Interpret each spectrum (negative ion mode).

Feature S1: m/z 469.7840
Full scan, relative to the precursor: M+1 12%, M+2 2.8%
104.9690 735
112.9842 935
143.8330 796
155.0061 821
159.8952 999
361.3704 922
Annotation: Reads as inorganic or metal-containing ion. Estimated probability 0.65. RT 1598 s. CE 30.

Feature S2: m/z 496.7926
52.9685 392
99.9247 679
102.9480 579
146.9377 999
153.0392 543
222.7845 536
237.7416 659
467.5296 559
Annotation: Reads as inorganic or metal-containing ion. Estimated probability 0.65. RT 1559 s. CE 30.

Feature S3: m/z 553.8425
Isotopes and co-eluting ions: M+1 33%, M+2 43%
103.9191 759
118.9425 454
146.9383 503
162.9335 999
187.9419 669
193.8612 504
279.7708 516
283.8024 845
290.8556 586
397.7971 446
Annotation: Reads as inorganic or metal-containing ion. Estimated probability 0.80. RT 1816 s. CE 30.

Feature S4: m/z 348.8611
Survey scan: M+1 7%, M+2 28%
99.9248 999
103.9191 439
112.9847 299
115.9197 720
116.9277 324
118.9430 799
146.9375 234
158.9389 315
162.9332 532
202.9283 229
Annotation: Reads as inorganic or metal-containing ion. Estimated probability 0.80. RT 1563 s. CE 30.

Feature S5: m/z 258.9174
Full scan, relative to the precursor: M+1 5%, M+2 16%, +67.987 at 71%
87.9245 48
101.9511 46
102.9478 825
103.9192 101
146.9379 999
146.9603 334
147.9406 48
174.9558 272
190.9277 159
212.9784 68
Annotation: Reads as inorganic or metal-containing ion. Estimated probability 0.80. RT 1772 s. CE 30.

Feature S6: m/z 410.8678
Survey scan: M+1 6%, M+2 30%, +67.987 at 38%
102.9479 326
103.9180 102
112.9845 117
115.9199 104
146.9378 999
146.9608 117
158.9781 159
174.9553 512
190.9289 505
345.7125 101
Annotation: Reads as inorganic or metal-containing ion. Estimated probability 0.80. RT 1602 s. CE 30.

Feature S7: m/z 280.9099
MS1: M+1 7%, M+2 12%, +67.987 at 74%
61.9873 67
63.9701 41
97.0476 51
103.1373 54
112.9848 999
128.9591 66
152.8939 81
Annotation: Reads as inorganic or metal-containing ion. Estimated probability 0.80. RT 1602 s. CE 30.

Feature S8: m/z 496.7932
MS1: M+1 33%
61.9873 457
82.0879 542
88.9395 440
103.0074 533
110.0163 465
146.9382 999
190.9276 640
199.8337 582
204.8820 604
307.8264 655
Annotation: Reads as inorganic or metal-containing ion. Estimated probability 0.65. RT 1824 s. CE 30.

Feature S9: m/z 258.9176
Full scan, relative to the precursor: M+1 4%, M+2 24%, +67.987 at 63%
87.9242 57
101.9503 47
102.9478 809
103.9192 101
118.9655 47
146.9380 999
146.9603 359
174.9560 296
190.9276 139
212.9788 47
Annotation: Reads as inorganic or metal-containing ion. Estimated probability 0.80. RT 1613 s. CE 30.

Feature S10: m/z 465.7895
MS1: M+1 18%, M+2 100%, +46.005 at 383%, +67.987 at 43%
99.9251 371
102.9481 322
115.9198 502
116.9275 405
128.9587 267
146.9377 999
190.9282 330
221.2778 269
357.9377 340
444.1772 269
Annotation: Reads as inorganic or metal-containing ion. Estimated probability 0.65. RT 1814 s. CE 30.

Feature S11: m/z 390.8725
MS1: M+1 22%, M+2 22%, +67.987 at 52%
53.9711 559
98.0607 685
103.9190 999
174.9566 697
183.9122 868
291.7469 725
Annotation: Reads as inorganic or metal-containing ion. Estimated probability 0.65. RT 1619 s. CE 30.

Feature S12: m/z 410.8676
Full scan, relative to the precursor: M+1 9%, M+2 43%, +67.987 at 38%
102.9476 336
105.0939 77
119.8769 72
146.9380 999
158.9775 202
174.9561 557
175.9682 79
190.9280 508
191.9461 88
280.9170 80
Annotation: Reads as inorganic or metal-containing ion. Estimated probability 0.80. RT 1698 s. CE 30.

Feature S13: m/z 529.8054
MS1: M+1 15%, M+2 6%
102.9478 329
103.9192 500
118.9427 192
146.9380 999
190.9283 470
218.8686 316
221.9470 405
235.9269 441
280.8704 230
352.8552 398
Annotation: Reads as inorganic or metal-containing ion. Estimated probability 0.80. RT 1563 s. CE 30.

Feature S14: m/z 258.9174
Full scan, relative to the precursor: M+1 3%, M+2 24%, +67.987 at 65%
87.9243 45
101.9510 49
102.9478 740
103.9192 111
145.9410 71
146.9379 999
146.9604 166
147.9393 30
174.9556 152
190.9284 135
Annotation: Reads as inorganic or metal-containing ion. Estimated probability 0.80. RT 1732 s. CE 30.

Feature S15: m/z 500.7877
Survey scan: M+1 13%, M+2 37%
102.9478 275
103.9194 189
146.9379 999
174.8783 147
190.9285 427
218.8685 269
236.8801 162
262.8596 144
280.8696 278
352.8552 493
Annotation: Reads as inorganic or metal-containing ion. Estimated probability 0.80. RT 1767 s. CE 30.

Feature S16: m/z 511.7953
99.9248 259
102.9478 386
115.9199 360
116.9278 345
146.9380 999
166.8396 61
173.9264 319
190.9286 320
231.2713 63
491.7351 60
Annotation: Reads as inorganic or metal-containing ion. Estimated probability 0.80. RT 1678 s. CE 30.

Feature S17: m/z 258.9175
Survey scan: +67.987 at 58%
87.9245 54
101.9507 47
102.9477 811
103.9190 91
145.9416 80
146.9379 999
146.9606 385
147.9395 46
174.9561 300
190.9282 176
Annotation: Reads as inorganic or metal-containing ion. Estimated probability 0.80. RT 1567 s. CE 30.

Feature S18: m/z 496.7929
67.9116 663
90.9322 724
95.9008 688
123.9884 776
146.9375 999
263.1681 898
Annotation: Reads as inorganic or metal-containing ion. Estimated probability 0.65. The spectrum may be mixed. RT 1772 s. CE 30.

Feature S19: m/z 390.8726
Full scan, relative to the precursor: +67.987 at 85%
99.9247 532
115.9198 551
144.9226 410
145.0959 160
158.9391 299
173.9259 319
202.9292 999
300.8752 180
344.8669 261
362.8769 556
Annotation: Reads as inorganic or metal-containing ion. Estimated probability 0.80. RT 1559 s. CE 30.

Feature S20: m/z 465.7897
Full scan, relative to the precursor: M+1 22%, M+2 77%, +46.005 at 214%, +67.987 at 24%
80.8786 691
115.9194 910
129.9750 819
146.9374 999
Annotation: Reads as inorganic or metal-containing ion. Estimated probability 0.65. RT 1767 s. CE 30.

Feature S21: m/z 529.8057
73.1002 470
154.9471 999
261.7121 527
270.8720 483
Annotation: Reads as inorganic or metal-containing ion. Estimated probability 0.65. RT 1586 s. CE 30.

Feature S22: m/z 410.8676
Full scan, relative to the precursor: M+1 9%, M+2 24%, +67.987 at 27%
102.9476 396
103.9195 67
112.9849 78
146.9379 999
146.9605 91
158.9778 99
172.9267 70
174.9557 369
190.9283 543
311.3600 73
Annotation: Reads as inorganic or metal-containing ion. Estimated probability 0.80. RT 1772 s. CE 30.

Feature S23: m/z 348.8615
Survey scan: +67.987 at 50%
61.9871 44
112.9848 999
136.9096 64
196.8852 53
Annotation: Reads as inorganic or metal-containing ion. Estimated probability 0.65. RT 1770 s. CE 30.

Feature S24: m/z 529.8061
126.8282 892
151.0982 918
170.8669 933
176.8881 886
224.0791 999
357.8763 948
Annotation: Reads as inorganic or metal-containing ion. Estimated probability 0.65. RT 1758 s. CE 30.

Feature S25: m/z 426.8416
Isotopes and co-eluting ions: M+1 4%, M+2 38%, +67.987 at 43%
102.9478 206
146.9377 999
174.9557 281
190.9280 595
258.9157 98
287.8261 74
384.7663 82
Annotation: Reads as inorganic or metal-containing ion. Estimated probability 0.80. RT 1652 s. CE 30.

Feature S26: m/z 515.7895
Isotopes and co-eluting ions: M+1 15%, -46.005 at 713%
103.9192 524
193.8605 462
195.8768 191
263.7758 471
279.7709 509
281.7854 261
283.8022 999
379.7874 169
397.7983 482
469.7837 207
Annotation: Reads as inorganic or metal-containing ion. Estimated probability 0.80. RT 1563 s. CE 30.

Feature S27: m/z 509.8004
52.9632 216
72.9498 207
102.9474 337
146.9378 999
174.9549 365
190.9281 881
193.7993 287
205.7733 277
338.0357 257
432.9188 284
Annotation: Reads as inorganic or metal-containing ion. Estimated probability 0.65. RT 1758 s. CE 30.

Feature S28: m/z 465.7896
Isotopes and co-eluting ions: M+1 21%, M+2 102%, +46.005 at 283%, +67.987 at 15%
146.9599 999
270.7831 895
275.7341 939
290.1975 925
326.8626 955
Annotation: Reads as inorganic or metal-containing ion. Estimated probability 0.65. RT 1549 s. CE 30.

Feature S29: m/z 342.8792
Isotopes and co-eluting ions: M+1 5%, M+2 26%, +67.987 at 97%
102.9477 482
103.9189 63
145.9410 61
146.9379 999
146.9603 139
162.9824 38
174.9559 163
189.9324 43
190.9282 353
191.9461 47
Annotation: Reads as inorganic or metal-containing ion. Estimated probability 0.80. RT 1510 s. CE 30.

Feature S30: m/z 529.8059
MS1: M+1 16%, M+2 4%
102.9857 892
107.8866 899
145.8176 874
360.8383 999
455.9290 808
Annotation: Reads as inorganic or metal-containing ion. Estimated probability 0.65. RT 1675 s. CE 30.

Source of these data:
Species named by the depositors: Reticulitermes speratus
Acquired on: Q Exactive
Run details: isolate: QF_MT548; organism: Reticulitermes speratus; tissue: Queen food
Accession: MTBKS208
